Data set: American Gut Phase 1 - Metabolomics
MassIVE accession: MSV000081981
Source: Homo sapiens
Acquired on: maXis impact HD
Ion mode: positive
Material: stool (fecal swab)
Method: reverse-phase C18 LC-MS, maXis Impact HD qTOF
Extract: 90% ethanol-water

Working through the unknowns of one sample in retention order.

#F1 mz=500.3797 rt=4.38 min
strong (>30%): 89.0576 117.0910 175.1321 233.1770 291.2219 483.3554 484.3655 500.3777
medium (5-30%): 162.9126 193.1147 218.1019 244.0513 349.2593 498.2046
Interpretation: Ion formula probably C24H54NO9+.

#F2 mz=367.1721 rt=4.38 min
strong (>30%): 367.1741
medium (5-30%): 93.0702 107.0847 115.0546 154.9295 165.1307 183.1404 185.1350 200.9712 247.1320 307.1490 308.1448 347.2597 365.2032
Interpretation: Losses from the precursor: C2H4O2 to 307.1490. Ion formula probably C17H28NaO7+. A better scan would help confirm this.

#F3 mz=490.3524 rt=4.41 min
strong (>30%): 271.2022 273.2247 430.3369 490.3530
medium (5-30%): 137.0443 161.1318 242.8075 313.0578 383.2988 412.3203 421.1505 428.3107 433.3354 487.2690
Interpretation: Ion formula probably C29H48NO5+. A better scan would help confirm this. Much of the strong signal is not assigned to this ion.

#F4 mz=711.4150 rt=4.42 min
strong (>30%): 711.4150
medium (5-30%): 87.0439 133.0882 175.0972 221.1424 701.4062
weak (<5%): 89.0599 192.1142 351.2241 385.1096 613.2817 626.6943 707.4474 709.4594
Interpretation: Ion formula probably C32H64NaO15+. Another ion of the same compound would help confirm this.

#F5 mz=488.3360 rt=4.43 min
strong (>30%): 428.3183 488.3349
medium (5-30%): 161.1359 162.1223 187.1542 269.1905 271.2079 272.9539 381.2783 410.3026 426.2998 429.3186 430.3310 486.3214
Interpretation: The ion is C29H46NO5+. A better scan would help confirm this.

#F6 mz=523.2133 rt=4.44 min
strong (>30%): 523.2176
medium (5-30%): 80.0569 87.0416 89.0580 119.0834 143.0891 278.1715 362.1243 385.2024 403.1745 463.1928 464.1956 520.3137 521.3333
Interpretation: Losses from the precursor: C2H4O2 to 463.1928. Ion formula probably C24H36NaO11+. A better scan would help confirm this.

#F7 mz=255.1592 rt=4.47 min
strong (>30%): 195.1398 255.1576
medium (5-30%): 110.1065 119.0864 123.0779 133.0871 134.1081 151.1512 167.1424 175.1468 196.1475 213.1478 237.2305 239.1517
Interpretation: Ion formula probably C14H23O4+. A better scan would help confirm this.

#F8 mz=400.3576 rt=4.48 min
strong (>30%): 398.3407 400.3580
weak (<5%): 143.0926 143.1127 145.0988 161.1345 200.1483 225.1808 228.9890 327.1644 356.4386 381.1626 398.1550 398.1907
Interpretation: The ion is C27H46NO+. A better scan would help confirm this.

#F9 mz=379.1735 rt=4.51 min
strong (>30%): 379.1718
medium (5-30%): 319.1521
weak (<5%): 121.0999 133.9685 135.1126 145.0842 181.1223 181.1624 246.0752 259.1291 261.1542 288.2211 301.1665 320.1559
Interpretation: Losses from the precursor: C2H4O2 to 319.1521. The ion is C18H28NaO7+. A better scan would help confirm this.

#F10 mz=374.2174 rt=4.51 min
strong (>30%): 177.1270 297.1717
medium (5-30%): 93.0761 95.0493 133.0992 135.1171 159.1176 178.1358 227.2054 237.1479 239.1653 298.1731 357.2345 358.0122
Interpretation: The ion is C18H32NO7+. A better scan would help confirm this.

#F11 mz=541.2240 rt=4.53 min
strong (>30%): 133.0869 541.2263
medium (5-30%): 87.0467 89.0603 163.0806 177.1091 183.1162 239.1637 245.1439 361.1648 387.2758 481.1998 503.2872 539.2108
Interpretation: Losses from the precursor: C2H4O2 to 481.1998. Fragments with one fitting formula: 89.0603 C4H9O2+. Possible markers: 89.0603 (polyethylene glycol unit). Formula: undetermined. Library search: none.

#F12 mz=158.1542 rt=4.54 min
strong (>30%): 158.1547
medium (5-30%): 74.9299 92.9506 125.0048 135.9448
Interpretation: Ion formula probably C9H20NO+.

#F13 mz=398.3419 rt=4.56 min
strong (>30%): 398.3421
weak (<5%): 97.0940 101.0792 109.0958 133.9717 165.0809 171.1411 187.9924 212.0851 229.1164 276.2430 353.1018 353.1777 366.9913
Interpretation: Ion formula probably C27H44NO+. A better scan would help confirm this.

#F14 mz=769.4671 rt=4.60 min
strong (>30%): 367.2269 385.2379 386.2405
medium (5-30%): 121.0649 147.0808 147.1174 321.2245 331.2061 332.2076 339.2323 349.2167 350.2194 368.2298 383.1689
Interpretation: Ion formula probably C48H65O8+.

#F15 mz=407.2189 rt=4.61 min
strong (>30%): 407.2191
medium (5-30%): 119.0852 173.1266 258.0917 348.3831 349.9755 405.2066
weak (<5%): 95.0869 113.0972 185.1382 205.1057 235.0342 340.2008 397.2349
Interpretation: Ion formula probably C24H32NaO4+. A better scan would help confirm this.

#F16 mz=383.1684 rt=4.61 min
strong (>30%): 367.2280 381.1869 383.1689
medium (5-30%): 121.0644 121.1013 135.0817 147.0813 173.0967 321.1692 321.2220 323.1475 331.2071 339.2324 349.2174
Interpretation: Losses from the precursor: C2H4O2 to 323.1475. C17H28NaO8+; most likely C17H28O8 as [M+Na]+. No structure assigned.

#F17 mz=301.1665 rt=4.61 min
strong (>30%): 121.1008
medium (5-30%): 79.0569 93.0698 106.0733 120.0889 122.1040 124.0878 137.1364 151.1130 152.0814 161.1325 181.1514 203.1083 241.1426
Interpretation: Ion formula probably C16H21N4O2+.
Ranked candidates for C16H20N4O2 [M+H]+: Cn1c(=O)c2[nH]c(C34CC5CC(CC3C5)C4)nc2n(C)c1=O, p=21% | O=C(NC1CCOC2(CCCC2)C1)c1cccc2n[nH]nc12, p=13% | O=C(NC1COC2(CCCCC2)C1)c1cccn2cnnc12, p=6% | O=C(Nc1cnn2cccnc12)C1CCC2COCCC2C1, p=6% | Cn1c(=O)c2[nH]c(C34CC5CC(C3)C(C5)C4)nc2n(C)c1=O, p=4% | something else, p=50%

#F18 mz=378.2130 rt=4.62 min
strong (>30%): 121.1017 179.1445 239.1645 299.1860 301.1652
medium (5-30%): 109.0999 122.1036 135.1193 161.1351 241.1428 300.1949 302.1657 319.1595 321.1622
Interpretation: Ion formula probably C17H32NO8+. A better scan would help confirm this.
Ranked candidates for C17H28O8 [M+NH4]+: C=CC(C)(CCC=C(C)C(=O)OC)OC1OC(CO)C(O)C(O)C1O, p=10% | something else, p=90%

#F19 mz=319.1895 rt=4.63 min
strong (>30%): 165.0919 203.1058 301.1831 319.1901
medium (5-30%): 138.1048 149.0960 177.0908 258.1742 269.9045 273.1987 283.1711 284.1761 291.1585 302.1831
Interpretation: Losses from the precursor: C2H4 to 291.1585. The ion is C19H27O4+.

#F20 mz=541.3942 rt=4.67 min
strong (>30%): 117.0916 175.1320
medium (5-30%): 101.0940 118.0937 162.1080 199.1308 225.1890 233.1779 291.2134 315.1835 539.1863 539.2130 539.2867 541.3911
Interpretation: [M+H]+ of C27H56O10, probably PPG (9), CC(O)COC(C)COC(C)COC(C)COC(C)COC(C)COC(C)COC(C)COC(C)CO.

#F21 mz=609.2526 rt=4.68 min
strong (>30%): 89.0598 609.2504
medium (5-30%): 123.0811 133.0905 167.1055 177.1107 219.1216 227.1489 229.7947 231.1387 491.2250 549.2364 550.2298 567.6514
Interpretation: Fragments with one fitting formula: 123.0811 C8H11O+, 89.0598 C4H9O2+. Possible markers: 89.0598 (polyethylene glycol unit). Formula: undetermined. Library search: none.

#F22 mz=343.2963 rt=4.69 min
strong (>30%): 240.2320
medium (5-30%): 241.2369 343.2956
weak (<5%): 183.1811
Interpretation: The ion is C19H39N2O3+. Likely class: Carboxylic acids and derivatives. A better scan would help confirm this.

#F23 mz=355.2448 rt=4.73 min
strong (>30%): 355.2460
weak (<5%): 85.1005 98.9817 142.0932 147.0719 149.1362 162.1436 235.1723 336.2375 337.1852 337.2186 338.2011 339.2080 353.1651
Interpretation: The ion is C18H36NaO5+. Another ion of the same compound would help confirm this.

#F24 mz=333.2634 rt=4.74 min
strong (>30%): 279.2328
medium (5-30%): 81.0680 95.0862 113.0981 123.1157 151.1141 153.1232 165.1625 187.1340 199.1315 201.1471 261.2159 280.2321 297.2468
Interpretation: C18H37O5+; most likely C18H36O5 as [M+H]+. No structure assigned.

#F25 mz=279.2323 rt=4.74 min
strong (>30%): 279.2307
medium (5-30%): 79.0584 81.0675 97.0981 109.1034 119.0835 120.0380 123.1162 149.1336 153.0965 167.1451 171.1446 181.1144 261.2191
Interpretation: The ion is C18H31O2+.

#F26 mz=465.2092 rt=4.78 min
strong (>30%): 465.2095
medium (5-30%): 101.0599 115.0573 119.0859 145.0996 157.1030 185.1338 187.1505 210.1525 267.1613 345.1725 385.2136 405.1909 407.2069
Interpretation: Ion formula probably C22H34NaO9+. A better scan would help confirm this.

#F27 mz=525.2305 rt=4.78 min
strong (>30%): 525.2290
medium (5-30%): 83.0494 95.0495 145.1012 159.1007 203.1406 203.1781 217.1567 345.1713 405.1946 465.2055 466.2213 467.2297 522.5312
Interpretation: Ion formula probably C24H38NaO11+. A better scan would help confirm this.

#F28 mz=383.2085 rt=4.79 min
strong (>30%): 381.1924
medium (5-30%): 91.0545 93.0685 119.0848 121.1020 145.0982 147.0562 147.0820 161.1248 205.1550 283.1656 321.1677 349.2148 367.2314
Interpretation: Fragments with one fitting formula: 119.0848 C9H11+, 91.0545 C7H7+. Formula: undetermined. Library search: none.

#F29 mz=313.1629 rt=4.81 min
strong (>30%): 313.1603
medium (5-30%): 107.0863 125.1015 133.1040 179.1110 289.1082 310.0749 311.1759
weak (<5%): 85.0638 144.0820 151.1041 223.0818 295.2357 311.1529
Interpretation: Ion formula probably C14H26NaO6+. Another ion of the same compound would help confirm this.
